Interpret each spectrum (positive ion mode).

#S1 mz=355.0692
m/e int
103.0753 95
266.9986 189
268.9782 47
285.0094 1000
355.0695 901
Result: Likely siloxane background ion. Estimated probability 0.95. Eluted at 47.4 min.

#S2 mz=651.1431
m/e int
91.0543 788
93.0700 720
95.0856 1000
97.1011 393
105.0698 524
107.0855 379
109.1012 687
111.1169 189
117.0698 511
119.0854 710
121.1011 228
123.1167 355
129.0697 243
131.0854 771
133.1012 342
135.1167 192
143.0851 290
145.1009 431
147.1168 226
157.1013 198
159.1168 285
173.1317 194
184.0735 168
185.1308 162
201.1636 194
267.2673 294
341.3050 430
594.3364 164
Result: By mass alone: 173.1317 C13H17+, 159.1168 C12H15+, 157.1013 C12H13+, 147.1168 C11H15+, 145.1009 C11H13+, 143.0851 C11H11+, 135.1167 C10H15+, 133.1012 C10H13+, 131.0854 C10H11+, 129.0697 C10H9+, 123.1167 C9H15+, 121.1011 C9H13+, 119.0854 C9H11+, 117.0698 C9H9+, 111.1169 C8H15+, 109.1012 C8H13+, 107.0855 C8H11+, 105.0698 C8H9+, 97.1011 C7H13+, 95.0856 C7H11+, 93.0700 C7H9+, 91.0543 C7H7+. Often a marker: 91.0543 (benzyl or tropylium); isomers are possible. Eluted at 47.4 min.

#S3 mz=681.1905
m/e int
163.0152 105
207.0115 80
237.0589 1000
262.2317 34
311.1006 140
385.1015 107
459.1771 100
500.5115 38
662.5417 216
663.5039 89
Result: Candidate ion formulas, none certain: C30H39ClNaO14+ (61% of fragment height). Eluted at 47.4 min.

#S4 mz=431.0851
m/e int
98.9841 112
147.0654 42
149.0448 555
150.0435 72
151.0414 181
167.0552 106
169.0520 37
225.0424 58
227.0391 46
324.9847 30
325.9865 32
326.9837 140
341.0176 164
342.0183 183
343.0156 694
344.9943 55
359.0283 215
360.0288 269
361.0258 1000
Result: Likely metal adduct ion. Estimated probability 0.54. Eluted at 47.8 min.

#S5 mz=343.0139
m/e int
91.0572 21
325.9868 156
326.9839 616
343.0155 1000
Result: Candidate ion formulas, none certain: C14H12KN2O4S+ (74% of fragment height). Eluted at 47.9 min.

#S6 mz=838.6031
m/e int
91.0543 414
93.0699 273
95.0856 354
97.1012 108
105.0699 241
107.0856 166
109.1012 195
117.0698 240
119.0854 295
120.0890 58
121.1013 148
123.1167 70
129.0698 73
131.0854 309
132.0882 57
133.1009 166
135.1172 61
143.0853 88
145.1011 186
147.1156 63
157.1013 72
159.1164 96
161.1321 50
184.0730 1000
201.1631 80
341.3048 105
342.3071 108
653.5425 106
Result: By mass alone: 161.1321 C12H17+, 159.1164 C12H15+, 157.1013 C12H13+, 145.1011 C11H13+, 143.0853 C11H11+, 135.1172 C10H15+, 133.1009 C10H13+, 131.0854 C10H11+, 129.0698 C10H9+, 123.1167 C9H15+, 121.1013 C9H13+, 119.0854 C9H11+, 117.0698 C9H9+, 109.1012 C8H13+, 107.0856 C8H11+, 105.0699 C8H9+, 97.1012 C7H13+, 95.0856 C7H11+, 93.0699 C7H9+, 91.0543 C7H7+. Often a marker: 91.0543 (benzyl or tropylium); isomers are possible. Eluted at 48.0 min.

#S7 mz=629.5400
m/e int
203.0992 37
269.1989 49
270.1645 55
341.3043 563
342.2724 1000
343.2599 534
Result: Ion formula probably C41H71O4+. The selected precursor is its M+2 isotope peak. Eluted at 48.1 min.

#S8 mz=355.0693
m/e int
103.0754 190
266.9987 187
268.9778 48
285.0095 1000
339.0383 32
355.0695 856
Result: Likely siloxane background ion. Estimated probability 0.95. Eluted at 48.4 min.

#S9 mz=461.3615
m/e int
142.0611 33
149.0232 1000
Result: Ion formula probably C29H49O4+. Estimated probability 0.61. Eluted at 48.7 min.
Peaks: 149.0232 C8H5O3+
Chance of each structure for C29H48O4 [M+H]+: 1-O-decyl 2-O-undecyl benzene-1,2-dicarboxylate, CCCCCCCCCCCOC(=O)c1ccccc1C(=O)OCCCCCCCCCC (0.16) | 1-O-decyl 2-O-(9-methyldecyl) benzene-1,2-dicarboxylate, CCCCCCCCCCOC(=O)c1ccccc1C(=O)OCCCCCCCCC(C)C (0.05) | 1-O-hexadecyl 2-O-(3-methylbutyl) benzene-1,2-dicarboxylate, CCCCCCCCCCCCCCCCOC(=O)c1ccccc1C(=O)OCCC(C)C (0.04) | CCCCCCCCCCCCCCOC(=O)c1ccccc1C(=O)OC(C)CCC(C)C (0.03) | 2-O-(8-methylnonyl) 1-O-undecyl benzene-1,2-dicarboxylate, CCCCCCCCCCCOC(=O)c1ccccc1C(=O)OCCCCCCCC(C)C (0.03) | something else (0.69)

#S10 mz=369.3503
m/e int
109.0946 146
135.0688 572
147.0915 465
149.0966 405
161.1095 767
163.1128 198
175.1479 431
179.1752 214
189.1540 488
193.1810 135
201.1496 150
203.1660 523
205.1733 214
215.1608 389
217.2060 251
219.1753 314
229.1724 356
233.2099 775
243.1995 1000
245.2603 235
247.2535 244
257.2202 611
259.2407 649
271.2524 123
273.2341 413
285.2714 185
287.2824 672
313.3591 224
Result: Composition C27H45+; not identified further. A better scan would help confirm this. Some main peaks are unassigned, so the spectrum may be mixed. Eluted at 49.3 min.

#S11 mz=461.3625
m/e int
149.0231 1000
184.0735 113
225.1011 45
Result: Ion formula probably C29H49O4+. Class: Benzene and substituted derivatives. Estimated probability 0.57. Eluted at 49.7 min.
Peaks: 149.0231 C8H5O3+ | 184.0735 C9H12O4+•
Chance of each structure for C29H48O4 [M+H]+: 1-O-decyl 2-O-undecyl benzene-1,2-dicarboxylate, CCCCCCCCCCCOC(=O)c1ccccc1C(=O)OCCCCCCCCCC (0.06) | 1-O-decyl 2-O-(9-methyldecyl) benzene-1,2-dicarboxylate, CCCCCCCCCCOC(=O)c1ccccc1C(=O)OCCCCCCCCC(C)C (0.04) | something else (0.90)

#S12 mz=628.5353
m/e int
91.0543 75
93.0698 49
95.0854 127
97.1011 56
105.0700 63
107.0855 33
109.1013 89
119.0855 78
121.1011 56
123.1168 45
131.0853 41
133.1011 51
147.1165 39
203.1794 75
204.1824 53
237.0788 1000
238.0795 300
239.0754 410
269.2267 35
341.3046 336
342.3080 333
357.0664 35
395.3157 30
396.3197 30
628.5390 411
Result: By mass alone: 133.1011 C10H13+, 121.1011 C9H13+, 119.0855 C9H11+, 109.1013 C8H13+, 105.0700 C8H9+, 97.1011 C7H13+, 95.0854 C7H11+, 91.0543 C7H7+. Eluted at 50.0 min.

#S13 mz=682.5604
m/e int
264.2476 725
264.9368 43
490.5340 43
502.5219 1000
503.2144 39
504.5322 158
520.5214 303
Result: Composition C40H76NO7+; not identified further. A better scan would help confirm this. Eluted at 50.5 min.

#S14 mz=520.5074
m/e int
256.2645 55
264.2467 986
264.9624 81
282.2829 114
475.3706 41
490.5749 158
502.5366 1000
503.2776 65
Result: Composition C34H66NO2+; not identified further. A better scan would help confirm this. Some main peaks are unassigned, so the spectrum may be mixed. Eluted at 50.6 min.

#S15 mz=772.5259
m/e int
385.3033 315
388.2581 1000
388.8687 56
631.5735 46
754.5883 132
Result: Composition C45H75NO7P+; not identified further. A better scan would help confirm this. Eluted at 50.8 min.

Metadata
Organism or sample type: Mus musculus
Mass spectrometer: LTQ Orbitrap Velos Pro
Study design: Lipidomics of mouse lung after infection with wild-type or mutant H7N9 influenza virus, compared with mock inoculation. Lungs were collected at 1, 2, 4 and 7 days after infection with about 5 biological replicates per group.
Time: 7 days
Material: lung
Method: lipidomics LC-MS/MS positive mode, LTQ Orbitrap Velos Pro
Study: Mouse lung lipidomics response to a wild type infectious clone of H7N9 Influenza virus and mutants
